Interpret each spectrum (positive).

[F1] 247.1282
- 102.055|21 [C4H8NO2+]
- 110.071|49
- 112.086|11
- 115.085|6
- 118.085|21 [C5H12NO2+]
- 119.049|5 [C8H7O+]
- 120.081|11 [C8H10N+]
- 124.089|6
- 129.101|20
- 130.086|4 [C6H12NO2+]
- 136.076|9 [C8H10NO+]
- 138.090|15 [C8H12NO+]
- 139.088|5
- 155.116|10
- 156.078|8
- 157.106|8
- 158.092|6
- 162.103|5
- 175.118|6
- 176.116|6
- 183.112|100 [C9H15N2O2+ (CH2O2 + H2O lost)]
- 184.115|15
- 185.107|4
- 194.129|5
- 195.118|4
- 227.105|5
- 229.118|9 [C10H17N2O4+ (H2O lost)]
- 231.123|13
Interpretation: C10H19N2O5+; most likely C10H18N2O5 as [M+H]+. No structure assigned. This scan alone may not settle the call. Eluted at 1.6 min.
Candidates for C10H18N2O5 [M+H]+, with the chance of each: H-glu-val-oh, CC(C)C(NC(=O)C(N)CCC(=O)O)C(=O)O: 0.14 | none of these: 0.86

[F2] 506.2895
- 116.068|6
- 120.079|19 [C6H11NNa+]
- 121.087|9
- 142.081|5
- 147.050|7
- 147.077|6 [C8H12NaO+]
- 148.003|100
- 153.065|4
- 170.059|6 [C11H8NO+]
- 171.076|9
- 180.140|5
- 183.111|6
- 186.089|5 [C10H13NNaO+]
- 188.141|5 [C11H19NNa+]
- 189.098|5
- 194.114|5 [C9H17NNaO2+]
- 197.083|6 [C7H17O4S+]
- 197.128|7
- 220.086|4
- 221.129|5
- 240.094|4
- 249.101|4
- 277.155|8
- 314.081|4
- 348.182|6
- 488.280|48 [C26H43NNaO4S+ (H2O lost)]
- 489.280|24
- 490.263|6
Interpretation: Likely Taurolithocholic acid, CC(CCC(=O)NCCS(=O)(=O)O)C1CCC2C3CCC4CC(O)CCC4(C)C3CCC12C or a close isomer (C26H45NO5S, [M+Na]+). Eluted at 7.2 min.
Candidates for C26H45NO5S [M+Na]+, with the chance of each: CC(CCC(=O)NCCS(=O)(=O)O)C1CCC2C3C(O)CC4CCCCC4(C)C3CCC12C: 0.16 | Taurolithocholic acid, CC(CCC(=O)NCCS(=O)(=O)O)C1CCC2C3CCC4CC(O)CCC4(C)C3CCC12C: 0.11 | CC(CCC(=O)NCCS(=O)(=O)O)C1CCC2C3CCC4CCCCC4(C)C3CC(O)C12C (in silico): 0.03 | none of these: 0.70

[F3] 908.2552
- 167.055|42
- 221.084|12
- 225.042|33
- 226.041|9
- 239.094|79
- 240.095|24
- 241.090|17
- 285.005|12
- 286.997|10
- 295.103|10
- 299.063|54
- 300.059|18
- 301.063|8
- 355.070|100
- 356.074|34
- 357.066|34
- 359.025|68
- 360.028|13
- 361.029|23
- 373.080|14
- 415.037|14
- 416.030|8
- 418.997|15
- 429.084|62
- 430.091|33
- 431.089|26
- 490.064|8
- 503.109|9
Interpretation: Reads as siloxane background ion. Eluted at 12.1 min.

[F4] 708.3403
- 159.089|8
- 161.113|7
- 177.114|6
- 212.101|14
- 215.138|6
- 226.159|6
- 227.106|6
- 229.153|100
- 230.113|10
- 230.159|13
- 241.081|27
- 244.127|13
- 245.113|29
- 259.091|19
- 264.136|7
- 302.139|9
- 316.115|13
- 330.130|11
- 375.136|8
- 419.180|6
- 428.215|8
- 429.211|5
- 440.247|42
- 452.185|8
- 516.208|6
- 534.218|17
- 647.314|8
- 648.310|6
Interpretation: No confident match or formula. Eluted at 6.3 min.

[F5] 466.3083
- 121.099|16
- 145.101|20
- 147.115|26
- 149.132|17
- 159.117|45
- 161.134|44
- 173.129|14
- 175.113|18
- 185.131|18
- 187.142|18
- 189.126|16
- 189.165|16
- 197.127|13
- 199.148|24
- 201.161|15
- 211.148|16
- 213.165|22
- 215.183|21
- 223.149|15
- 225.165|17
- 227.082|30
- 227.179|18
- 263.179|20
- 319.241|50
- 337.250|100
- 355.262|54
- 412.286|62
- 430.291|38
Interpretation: Small ions: 159.117 C12H15+, 149.132 C11H17+, 145.101 C11H13+. Eluted at 7.1 min.

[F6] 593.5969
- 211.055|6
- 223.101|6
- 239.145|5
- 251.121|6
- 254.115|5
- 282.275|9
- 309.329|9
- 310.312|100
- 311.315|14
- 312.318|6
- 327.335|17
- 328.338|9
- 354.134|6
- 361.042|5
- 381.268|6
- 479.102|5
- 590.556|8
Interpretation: The ion is C38H77N2O2+. This scan alone may not settle the call. Eluted at 11.0 min.

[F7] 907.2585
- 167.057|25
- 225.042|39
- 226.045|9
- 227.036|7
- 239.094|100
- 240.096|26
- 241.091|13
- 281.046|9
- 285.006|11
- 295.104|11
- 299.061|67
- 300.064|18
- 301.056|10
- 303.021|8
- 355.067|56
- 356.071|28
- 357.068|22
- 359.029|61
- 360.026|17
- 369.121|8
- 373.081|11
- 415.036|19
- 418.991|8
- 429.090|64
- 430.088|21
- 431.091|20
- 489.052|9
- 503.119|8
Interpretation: Reads as siloxane background ion. Eluted at 12.0 min.

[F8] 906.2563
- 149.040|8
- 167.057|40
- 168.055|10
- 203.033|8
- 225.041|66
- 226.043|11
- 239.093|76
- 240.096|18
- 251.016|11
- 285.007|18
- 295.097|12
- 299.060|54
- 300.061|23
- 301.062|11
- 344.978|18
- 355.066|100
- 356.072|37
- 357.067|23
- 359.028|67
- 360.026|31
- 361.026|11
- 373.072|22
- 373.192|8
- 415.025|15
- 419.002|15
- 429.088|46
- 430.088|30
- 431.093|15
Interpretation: Reads as siloxane background ion. Eluted at 12.0 min.

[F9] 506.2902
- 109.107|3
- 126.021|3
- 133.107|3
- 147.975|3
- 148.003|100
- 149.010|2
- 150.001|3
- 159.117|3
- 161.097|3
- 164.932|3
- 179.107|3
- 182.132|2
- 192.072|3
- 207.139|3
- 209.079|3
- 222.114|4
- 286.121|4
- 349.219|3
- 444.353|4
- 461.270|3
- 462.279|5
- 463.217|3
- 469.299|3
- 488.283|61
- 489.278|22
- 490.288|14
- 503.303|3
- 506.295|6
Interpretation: [M+Na]+ of C26H45NO5S; a weak lead is Taurolithocholic acid, CC(CCC(=O)NCCS(=O)(=O)O)C1CCC2C3CCC4CC(O)CCC4(C)C3CCC12C or something close to it. Another ion of the same compound would help confirm this. Eluted at 8.9 min.

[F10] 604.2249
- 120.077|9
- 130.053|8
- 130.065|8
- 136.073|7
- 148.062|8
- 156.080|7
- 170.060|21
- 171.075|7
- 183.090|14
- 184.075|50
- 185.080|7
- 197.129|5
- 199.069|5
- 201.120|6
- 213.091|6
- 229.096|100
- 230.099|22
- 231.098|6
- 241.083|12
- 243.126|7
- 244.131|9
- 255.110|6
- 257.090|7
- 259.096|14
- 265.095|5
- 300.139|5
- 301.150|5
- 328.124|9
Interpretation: Small ions: 171.075 C7H11N2O3+, 156.080 C11H10N+, 130.065 C9H8N+. Eluted at 13.1 min.

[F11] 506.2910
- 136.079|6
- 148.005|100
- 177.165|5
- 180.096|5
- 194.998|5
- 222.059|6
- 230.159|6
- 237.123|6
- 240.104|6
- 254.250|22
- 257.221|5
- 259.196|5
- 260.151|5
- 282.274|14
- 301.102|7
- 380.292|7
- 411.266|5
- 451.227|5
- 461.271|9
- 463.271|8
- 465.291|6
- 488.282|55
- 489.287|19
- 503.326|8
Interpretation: The ion is C26H45NNaO5S+. This scan alone may not settle the call. Eluted at 10.2 min.

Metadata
Species: Staphylococcus aureus
Acquired on: maXis
Preparation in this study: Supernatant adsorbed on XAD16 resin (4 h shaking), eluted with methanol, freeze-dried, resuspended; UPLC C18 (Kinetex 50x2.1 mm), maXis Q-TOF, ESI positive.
Sample metadata: material: culture supernatant XAD16 extract; method: C18 reversed phase, ESI positive, maXis Q-TOF; treatment: monoculture; strain: JE2; medium: BHI liquid medium; setting: anaerobic culture
Data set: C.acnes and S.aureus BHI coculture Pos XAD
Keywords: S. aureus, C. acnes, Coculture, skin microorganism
